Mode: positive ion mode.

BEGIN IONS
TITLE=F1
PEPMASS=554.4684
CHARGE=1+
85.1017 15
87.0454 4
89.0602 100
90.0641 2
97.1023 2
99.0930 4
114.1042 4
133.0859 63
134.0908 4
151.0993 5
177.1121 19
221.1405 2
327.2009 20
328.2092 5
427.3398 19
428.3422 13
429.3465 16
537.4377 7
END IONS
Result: Small ions: 133.0859 C6H13O3+, 89.0602 C4H9O2+, 85.1017 C6H13+. Often a marker: 133.0859 (polyethylene glycol unit), 89.0602 (polyethylene glycol unit); isomers are possible. Retention time: 371 s.

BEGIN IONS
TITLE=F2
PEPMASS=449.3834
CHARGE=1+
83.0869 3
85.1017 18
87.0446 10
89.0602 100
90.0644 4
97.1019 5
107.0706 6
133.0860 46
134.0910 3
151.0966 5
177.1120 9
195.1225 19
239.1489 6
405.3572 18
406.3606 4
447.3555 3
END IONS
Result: [M+H]+ of C25H52O6; a weak lead is CCCCCCCCCCCCCCCOCCOCCOCCOCCOCCO or something close to it. Class: Organooxygen compounds. Retention time: 375 s.
Fragment ions: 85.1017: C6H13+; 87.0446: C4H7O2+; 97.1019: C7H13+; 107.0706: C4H11O3+; 151.0966: C6H15O4+; 195.1225: C8H19O5+; 239.1489: C10H23O6+; 405.3572: C23H49O5+ (C2H4O lost)
Structure candidates for C25H52O6 [M+H]+, most likely first: CCCCCCCCCCCCCCCOCCOCCOCCOCCOCCO 0.54; other 0.46

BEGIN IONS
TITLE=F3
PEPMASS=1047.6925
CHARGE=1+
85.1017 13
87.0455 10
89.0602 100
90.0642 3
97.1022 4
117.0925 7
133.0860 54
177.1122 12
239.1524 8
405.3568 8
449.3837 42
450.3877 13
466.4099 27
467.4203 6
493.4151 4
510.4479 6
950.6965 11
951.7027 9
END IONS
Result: Small ions: 133.0860 C6H13O3+, 89.0602 C4H9O2+, 85.1017 C6H13+. Often a marker: 133.0860 (polyethylene glycol unit), 89.0602 (polyethylene glycol unit); isomers are possible. Retention time: 375 s.

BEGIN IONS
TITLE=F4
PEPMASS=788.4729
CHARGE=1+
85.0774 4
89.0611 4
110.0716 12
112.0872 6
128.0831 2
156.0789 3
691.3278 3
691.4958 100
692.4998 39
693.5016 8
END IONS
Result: Small ions: 112.0872 C5H10N3+, 110.0716 C5H8N3+. Retention time: 380 s.

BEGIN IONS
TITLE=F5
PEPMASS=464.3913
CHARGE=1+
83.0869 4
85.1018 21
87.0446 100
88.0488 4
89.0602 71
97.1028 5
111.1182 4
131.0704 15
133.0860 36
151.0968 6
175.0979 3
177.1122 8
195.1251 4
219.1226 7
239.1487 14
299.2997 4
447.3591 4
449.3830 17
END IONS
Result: Small ions: 151.0968 C6H15O4+, 133.0860 C6H13O3+, 131.0704 C6H11O3+, 89.0602 C4H9O2+, 87.0446 C4H7O2+, 85.1018 C6H13+. Often a marker: 133.0860 (polyethylene glycol unit), 89.0602 (polyethylene glycol unit); isomers are possible. Retention time: 381 s.

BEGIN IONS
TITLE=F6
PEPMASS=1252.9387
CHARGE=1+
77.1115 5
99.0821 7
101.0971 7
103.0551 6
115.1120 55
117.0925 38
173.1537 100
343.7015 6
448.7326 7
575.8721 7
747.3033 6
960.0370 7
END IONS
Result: Small ions: 173.1537 C10H21O2+, 115.1120 C7H15O+. Retention time: 403 s.

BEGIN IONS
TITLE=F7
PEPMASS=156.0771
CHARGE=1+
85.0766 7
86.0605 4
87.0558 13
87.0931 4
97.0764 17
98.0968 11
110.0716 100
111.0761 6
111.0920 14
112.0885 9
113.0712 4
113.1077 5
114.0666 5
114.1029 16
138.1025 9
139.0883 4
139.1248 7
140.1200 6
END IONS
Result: Tentatively histidine, NC(Cc1c[nH]cn1)C(=O)O (C6H9N3O2, [M+H]+). Retention time: 418 s.
Fragment ions: 85.0766: C4H9N2+ (C2HNO2 lost); 86.0605: C4H8NO+ (C2H2N2O lost); 87.0558: C3H7N2O+ (C3H3NO lost); 97.0764: C5H9N2+ (CHNO2 lost); 110.0716: C5H8N3+ (CH2O2 lost); 114.0666: C4H8N3O+ (C2H2O lost)
Structure candidates for C6H9N3O2 [M+H]+, most likely first: histidine, NC(Cc1c[nH]cn1)C(=O)O 0.54; other 0.46

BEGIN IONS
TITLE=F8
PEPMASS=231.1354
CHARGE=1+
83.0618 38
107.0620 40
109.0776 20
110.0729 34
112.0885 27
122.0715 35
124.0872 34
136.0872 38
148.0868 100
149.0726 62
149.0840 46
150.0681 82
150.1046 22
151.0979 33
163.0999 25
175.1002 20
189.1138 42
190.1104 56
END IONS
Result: Small ions: 151.0979 C7H11N4+, 148.0868 C8H10N3+, 136.0872 C7H10N3+, 124.0872 C6H10N3+, 122.0715 C6H8N3+. Retention time: 463 s.

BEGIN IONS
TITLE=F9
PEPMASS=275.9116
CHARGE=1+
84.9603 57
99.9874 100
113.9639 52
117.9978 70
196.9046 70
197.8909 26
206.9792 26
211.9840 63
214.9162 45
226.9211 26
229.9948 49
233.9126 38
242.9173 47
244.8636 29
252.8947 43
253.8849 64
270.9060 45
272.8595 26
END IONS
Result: Likely inorganic or metal-containing ion. Retention time: 472 s.

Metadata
Listed for the study as a whole: Homo sapiens, environmental samples
MS platform: Orbitrap (Q-Exactive)
Preparation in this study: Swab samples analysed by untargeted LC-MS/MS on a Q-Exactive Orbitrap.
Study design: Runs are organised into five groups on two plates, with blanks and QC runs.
Material: swab
Accession: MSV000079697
